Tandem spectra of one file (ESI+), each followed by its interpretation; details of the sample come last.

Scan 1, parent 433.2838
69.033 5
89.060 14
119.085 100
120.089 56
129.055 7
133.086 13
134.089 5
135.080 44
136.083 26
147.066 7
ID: [M+NH4]+ of C18H38O10, probably Nonaethylene glycol, OCCOCCOCCOCCOCCOCCOCCOCCOCCO. Class: Organooxygen compounds. What was isolated is the M+1 isotope of that ion. (p = 0.85) The spectrum may be mixed. Eluted at 0.7 min. Collision energy 30.

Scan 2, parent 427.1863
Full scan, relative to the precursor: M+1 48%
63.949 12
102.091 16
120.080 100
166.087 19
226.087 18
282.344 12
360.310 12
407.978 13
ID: Small ions: 120.080 C8H10N+, 102.091 C5H12NO+. Formula: undetermined. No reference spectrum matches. Eluted at 0.7 min. Collision energy 30.

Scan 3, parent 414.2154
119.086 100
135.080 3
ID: Best ion formula, uncertain: C21H33KN3O3+. This ion alone may not settle the call. (p = 0.81). Eluted at 0.8 min. Collision energy 30.
Peak assignments: 119.086 C9H11+

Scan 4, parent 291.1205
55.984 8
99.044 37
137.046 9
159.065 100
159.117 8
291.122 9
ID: Small ions: 159.065 C7H11O4+, 99.044 C5H7O2+. Formula: undetermined. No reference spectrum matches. The spectrum may be mixed. Eluted at 0.8 min. Collision energy 30.

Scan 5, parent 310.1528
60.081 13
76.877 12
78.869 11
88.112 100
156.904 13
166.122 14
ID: Small ions: 166.122 C10H16NO+, 88.112 C5H14N+, 60.081 C3H10N+. Candidate ion formulas, none certain: C12H25ClN3O4+, score 0.08. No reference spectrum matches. Eluted at 0.8 min. Collision energy 30.

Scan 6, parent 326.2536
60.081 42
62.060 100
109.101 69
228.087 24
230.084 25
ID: Small ions: 109.101 C8H13+, 62.060 C2H8NO+, 60.081 C3H10N+. Formula: undetermined. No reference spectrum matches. Eluted at 0.8 min. Collision energy 30.

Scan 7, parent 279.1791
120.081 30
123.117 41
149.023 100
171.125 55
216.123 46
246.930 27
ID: Best ion formula, uncertain: C12H24N4NaO2+. This ion alone may not settle the call. (p = 0.86) The spectrum may be mixed. Eluted at 0.8 min. Collision energy 30.
Peak assignments: 120.081 C8H10N+; 123.117 C9H15+

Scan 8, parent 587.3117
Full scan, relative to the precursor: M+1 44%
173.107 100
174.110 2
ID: Small ions: 173.107 C11H13N2+. Candidate ion formulas, none certain: C35H43N2O6+, score 0.47. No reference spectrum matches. Eluted at 0.9 min. Collision energy 30.

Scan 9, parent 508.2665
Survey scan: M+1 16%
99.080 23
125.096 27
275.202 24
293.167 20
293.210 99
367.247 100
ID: Neutral losses: C2H8NO4P to 367.247. Small ions: 125.096 C8H13O+, 99.080 C6H11O+. Formula: undetermined. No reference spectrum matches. Eluted at 0.9 min. Collision energy 30.

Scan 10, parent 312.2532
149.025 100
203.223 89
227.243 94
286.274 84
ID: Best ion formula, uncertain: C18H34NO3+. This ion alone may not settle the call. Eluted at 1.1 min. Collision energy 30.

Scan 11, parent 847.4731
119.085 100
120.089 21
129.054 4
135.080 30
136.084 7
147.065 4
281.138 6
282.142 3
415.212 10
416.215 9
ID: Small ions: 135.080 C9H11O+, 119.085 C9H11+. Formula: undetermined. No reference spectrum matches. Eluted at 1.1 min. Collision energy 30.

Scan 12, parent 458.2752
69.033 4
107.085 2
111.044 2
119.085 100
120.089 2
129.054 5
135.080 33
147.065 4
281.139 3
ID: Candidate ion formulas, none certain: C23H40NO8+, score 0.82. Under C23H40NO8+: assigned ions: 135.080 C9H11O+, 129.054 C6H9O3+, 119.085 C9H11+. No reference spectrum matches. Eluted at 1.2 min. Collision energy 30.

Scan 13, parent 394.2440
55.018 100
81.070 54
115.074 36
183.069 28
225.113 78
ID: Best ion formula, uncertain: C18H36NO8+. This ion alone may not settle the call. (p = 0.56). Eluted at 1.2 min. Collision energy 30.
Peak assignments: 55.018 C3H3O+; 81.070 C6H9+

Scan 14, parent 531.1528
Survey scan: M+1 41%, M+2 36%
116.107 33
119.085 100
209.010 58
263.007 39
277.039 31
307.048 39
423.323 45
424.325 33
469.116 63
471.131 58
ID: Neutral losses: C2H4O2 to 471.131. Small ions: 119.085 C9H11+, 116.107 C6H14NO+. Formula: undetermined. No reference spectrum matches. Eluted at 1.2 min. Collision energy 30.

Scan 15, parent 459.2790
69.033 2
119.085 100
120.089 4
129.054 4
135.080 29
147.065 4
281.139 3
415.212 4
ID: Small ions: 135.080 C9H11O+, 119.085 C9H11+. Formula: undetermined. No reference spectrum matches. The spectrum may be mixed. Eluted at 1.3 min. Collision energy 30.

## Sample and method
Species: Caenorhabditis elegans
MS platform: Thermo Orbitrap ID-X Tribrid
This injection: method: positive mode lipidomics, C18; material: whole worms (day 1 adults); medium: NGM plates with OP50, 51 mM NaCl; genotype: wild type; time: day 1 adult; sample source: C.Elegans tissue
Dataset: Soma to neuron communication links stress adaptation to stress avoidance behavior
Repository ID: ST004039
